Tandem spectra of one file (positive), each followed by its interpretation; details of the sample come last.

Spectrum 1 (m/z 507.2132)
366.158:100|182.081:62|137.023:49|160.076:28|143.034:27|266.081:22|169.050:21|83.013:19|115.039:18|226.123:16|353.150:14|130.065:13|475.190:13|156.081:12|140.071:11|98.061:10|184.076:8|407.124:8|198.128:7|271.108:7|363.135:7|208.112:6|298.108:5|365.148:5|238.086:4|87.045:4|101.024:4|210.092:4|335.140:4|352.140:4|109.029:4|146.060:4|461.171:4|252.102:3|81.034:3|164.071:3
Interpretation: Ion C28H31N2O7+, likely [M+H]+ of C28H30N2O7; structure open. It comes off at 862 s.
Peak assignments: 475.190 C27H27N2O6+ (CH4O lost) | 407.124 C22H19N2O6+ | 366.158 C21H22N2O4+• | 363.135 C21H19N2O4+ | 353.150 C20H21N2O4+ | 298.108 C17H16NO4+ | 271.108 C15H15N2O3+ | 266.081 C16H12NO3+ | 226.123 C15H16NO+ | 208.112 C15H14N+ | 198.128 C14H16N+ | 184.076 C12H10NO+ | 182.081 C9H12NO3+ | 169.050 C8H9O4+ | 160.076 C10H10NO+ | 156.081 C11H10N+ | 143.034 C6H7O4+ | 140.071 C7H10NO2+ | 137.023 C7H5O3+ | 130.065 C9H8N+ | 115.039 C5H7O3+ | 98.061 C5H8NO+ | 83.013 C4H3O2+

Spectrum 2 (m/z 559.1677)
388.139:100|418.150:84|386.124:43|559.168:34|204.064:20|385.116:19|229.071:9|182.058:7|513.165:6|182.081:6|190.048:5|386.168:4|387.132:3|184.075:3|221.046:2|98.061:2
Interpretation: Mass differences fit C2H8NO4P to 418.150. Candidate ion formulas, none certain: C28H28N2NaO9+ (100% of fragment height). It comes off at 843 s.

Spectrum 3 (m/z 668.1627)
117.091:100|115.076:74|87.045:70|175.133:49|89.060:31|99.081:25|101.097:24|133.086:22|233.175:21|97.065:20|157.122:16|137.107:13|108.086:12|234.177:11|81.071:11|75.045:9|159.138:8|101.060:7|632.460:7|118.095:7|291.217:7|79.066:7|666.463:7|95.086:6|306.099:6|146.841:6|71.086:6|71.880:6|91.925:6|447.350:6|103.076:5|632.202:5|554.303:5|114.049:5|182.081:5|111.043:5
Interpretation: Fragments with one fitting formula: 159.138 C9H19O2+, 133.086 C6H13O3+, 117.091 C6H13O2+, 115.076 C6H11O2+, 103.076 C5H11O2+, 101.097 C6H13O+, 101.060 C5H9O2+, 99.081 C6H11O+, 97.065 C6H9O+, 95.086 C7H11+, 89.060 C4H9O2+, 87.045 C4H7O2+, 81.071 C6H9+, 75.045 C3H7O2+, 71.086 C5H11+. Commonly read as 133.086 (polyethylene glycol unit), 89.060 (polyethylene glycol unit), though other structures fit. Candidate ion formulas, none certain: C32H30NO15+ (83% of fragment height). It comes off at 849 s.

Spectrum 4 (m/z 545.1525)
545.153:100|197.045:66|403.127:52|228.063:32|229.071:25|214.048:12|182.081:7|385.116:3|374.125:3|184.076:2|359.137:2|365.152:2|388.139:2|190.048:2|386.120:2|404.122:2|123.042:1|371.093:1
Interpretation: Candidate ion formulas, none certain: C27H26N2NaO9+ (98% of fragment height). It comes off at 848 s.

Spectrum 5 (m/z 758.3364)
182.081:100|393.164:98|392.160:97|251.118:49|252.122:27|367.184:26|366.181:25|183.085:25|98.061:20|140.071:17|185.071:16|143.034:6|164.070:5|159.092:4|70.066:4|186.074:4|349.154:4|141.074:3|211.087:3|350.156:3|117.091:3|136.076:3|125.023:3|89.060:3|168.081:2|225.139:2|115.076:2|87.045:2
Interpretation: Fragments with one fitting formula: 143.034 C6H7O4+, 98.061 C5H8NO+. It comes off at 848 s.

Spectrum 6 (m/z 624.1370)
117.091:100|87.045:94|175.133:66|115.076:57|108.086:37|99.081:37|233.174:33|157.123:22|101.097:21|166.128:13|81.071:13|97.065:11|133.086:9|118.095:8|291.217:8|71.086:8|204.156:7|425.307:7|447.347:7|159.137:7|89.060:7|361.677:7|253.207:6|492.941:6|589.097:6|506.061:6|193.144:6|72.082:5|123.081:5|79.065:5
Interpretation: Fragments with one fitting formula: 157.123 C9H17O2+, 133.086 C6H13O3+, 123.081 C8H11O+, 117.091 C6H13O2+, 115.076 C6H11O2+, 101.097 C6H13O+, 99.081 C6H11O+, 97.065 C6H9O+, 89.060 C4H9O2+, 87.045 C4H7O2+, 81.071 C6H9+, 71.086 C5H11+. It comes off at 852 s.

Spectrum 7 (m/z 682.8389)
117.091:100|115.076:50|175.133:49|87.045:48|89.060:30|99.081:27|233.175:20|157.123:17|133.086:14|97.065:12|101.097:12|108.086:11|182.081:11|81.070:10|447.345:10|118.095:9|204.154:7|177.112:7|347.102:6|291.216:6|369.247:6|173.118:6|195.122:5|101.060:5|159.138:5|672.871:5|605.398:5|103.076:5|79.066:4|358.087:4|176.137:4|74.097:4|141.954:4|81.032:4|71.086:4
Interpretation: Fragments with one fitting formula: 173.118 C9H17O3+, 157.123 C9H17O2+, 133.086 C6H13O3+, 117.091 C6H13O2+, 115.076 C6H11O2+, 101.097 C6H13O+, 101.060 C5H9O2+, 99.081 C6H11O+, 97.065 C6H9O+, 89.060 C4H9O2+, 87.045 C4H7O2+, 81.070 C6H9+. Commonly read as 89.060 (polyethylene glycol unit), though other structures fit. It comes off at 848 s.

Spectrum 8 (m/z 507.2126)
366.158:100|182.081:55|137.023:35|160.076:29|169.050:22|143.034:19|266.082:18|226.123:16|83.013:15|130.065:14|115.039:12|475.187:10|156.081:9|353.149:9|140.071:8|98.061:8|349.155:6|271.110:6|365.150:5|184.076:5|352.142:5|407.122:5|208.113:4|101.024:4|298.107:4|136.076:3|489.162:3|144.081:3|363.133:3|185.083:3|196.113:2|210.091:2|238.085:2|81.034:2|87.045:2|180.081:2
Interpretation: Ion C28H31N2O7+, likely [M+H]+ of C28H30N2O7; structure open. It comes off at 838 s.
Peak assignments: 475.187 C27H27N2O6+ (CH4O lost) | 366.158 C21H22N2O4+• | 365.150 C21H21N2O4+ | 349.155 C21H21N2O3+ | 271.110 C15H15N2O3+ | 266.082 C16H12NO3+ | 226.123 C15H16NO+ | 208.113 C15H14N+ | 184.076 C12H10NO+ | 182.081 C9H12NO3+ | 169.050 C8H9O4+ | 160.076 C10H10NO+ | 156.081 C11H10N+ | 143.034 C6H7O4+ | 140.071 C7H10NO2+ | 137.023 C7H5O3+ | 130.065 C9H8N+ | 115.039 C5H7O3+ | 98.061 C5H8NO+ | 83.013 C4H3O2+

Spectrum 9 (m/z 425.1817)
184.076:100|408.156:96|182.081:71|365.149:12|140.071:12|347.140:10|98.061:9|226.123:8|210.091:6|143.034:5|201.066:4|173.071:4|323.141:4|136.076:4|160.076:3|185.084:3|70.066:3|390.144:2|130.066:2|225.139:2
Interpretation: Mass differences fit NH3 to 408.156. Candidate ion formulas, none certain: C22H25N4O5+ (93% of fragment height); C18H31N2NaO6P+ (100% of fragment height); C19H31ClN2NaO5+ (100% of fragment height). If right, neutral C22H24N4O5, [M+H]+. If C22H25N4O5+: main product ions: 408.156 C22H22N3O5+, 347.140 C21H19N2O3+, 226.123 C15H16NO+, 210.091 C14H12NO+, 201.066 C11H9N2O2+, 184.076 C12H10NO+, 182.081 C9H12NO3+, 173.071 C10H9N2O+, 143.034 C6H7O4+, 140.071 C7H10NO2+, 98.061 C5H8NO+. It comes off at 854 s.

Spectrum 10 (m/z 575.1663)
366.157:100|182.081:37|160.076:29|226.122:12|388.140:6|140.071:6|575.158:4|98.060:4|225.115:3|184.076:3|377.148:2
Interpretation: Fragments with one fitting formula: 140.071 C7H10NO2+. Candidate ion formulas, none certain: C30H27N2O10+ (93% of fragment height). It comes off at 835 s.

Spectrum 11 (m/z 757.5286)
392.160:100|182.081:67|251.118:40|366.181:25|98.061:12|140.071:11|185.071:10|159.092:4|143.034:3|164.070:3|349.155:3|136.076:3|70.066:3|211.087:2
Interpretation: Composition C41H74NO11+; not identified further. What was isolated is the M+1 isotope of that ion. It comes off at 841 s.

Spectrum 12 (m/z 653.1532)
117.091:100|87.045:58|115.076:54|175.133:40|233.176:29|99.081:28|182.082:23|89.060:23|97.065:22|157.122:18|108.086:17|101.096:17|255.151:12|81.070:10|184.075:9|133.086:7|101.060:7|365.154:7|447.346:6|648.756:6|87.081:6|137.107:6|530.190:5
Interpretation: Fragments with one fitting formula: 117.091 C6H13O2+, 115.076 C6H11O2+, 101.096 C6H13O+, 101.060 C5H9O2+, 99.081 C6H11O+, 97.065 C6H9O+, 89.060 C4H9O2+, 87.045 C4H7O2+, 81.070 C6H9+. Commonly read as 89.060 (polyethylene glycol unit), though other structures fit. It comes off at 851 s.

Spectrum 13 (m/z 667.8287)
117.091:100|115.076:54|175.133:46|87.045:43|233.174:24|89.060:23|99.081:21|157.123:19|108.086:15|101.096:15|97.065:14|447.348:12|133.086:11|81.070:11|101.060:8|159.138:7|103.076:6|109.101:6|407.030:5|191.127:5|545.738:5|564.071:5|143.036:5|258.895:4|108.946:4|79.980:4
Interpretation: Fragments with one fitting formula: 159.138 C9H19O2+, 157.123 C9H17O2+, 133.086 C6H13O3+, 117.091 C6H13O2+, 115.076 C6H11O2+, 109.101 C8H13+, 103.076 C5H11O2+, 101.096 C6H13O+, 101.060 C5H9O2+, 99.081 C6H11O+, 97.065 C6H9O+, 89.060 C4H9O2+, 87.045 C4H7O2+, 81.070 C6H9+. Commonly read as 89.060 (polyethylene glycol unit), though other structures fit. It comes off at 849 s.

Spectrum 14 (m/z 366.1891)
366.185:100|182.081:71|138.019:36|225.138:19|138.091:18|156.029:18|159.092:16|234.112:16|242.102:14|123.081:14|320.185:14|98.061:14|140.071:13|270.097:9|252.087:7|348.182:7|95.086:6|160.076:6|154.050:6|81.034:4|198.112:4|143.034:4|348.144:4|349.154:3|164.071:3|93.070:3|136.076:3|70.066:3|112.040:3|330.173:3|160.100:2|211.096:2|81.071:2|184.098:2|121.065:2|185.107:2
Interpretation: Mass differences fit CH2O2 to 320.185. Fragments with one fitting formula: 159.092 C10H11N2+, 154.050 C7H8NO3+, 140.071 C7H10NO2+, 123.081 C8H11O+, 98.061 C5H8NO+, 95.086 C7H11+, 81.034 C5H5O+. Commonly read as 159.092 (tryptophan immonium), though other structures fit. Candidate ion formulas, none certain: C17H29NNaO6+ (73% of fragment height). It comes off at 838 s.

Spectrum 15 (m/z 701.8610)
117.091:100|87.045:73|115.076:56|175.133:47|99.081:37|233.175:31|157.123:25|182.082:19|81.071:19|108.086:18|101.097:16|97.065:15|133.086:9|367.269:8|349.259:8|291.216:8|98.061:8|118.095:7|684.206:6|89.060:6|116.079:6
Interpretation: Fragments with one fitting formula: 157.123 C9H17O2+, 133.086 C6H13O3+, 117.091 C6H13O2+, 115.076 C6H11O2+, 101.097 C6H13O+, 99.081 C6H11O+, 98.061 C5H8NO+, 97.065 C6H9O+, 89.060 C4H9O2+, 87.045 C4H7O2+, 81.071 C6H9+. It comes off at 853 s.

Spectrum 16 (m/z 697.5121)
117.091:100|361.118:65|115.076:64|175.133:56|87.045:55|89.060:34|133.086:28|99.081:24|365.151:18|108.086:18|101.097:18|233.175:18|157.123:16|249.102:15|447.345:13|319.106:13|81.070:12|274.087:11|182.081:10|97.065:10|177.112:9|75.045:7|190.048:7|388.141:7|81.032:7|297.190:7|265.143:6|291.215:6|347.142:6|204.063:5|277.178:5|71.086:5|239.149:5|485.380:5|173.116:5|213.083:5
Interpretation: Fragments with one fitting formula: 157.123 C9H17O2+, 117.091 C6H13O2+, 115.076 C6H11O2+, 101.097 C6H13O+, 99.081 C6H11O+, 97.065 C6H9O+, 89.060 C4H9O2+, 87.045 C4H7O2+, 81.070 C6H9+, 75.045 C3H7O2+, 71.086 C5H11+. Commonly read as 89.060 (polyethylene glycol unit), though other structures fit. It comes off at 847 s.

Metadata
Instrument: Q Exactive
Run type: blank
Dataset: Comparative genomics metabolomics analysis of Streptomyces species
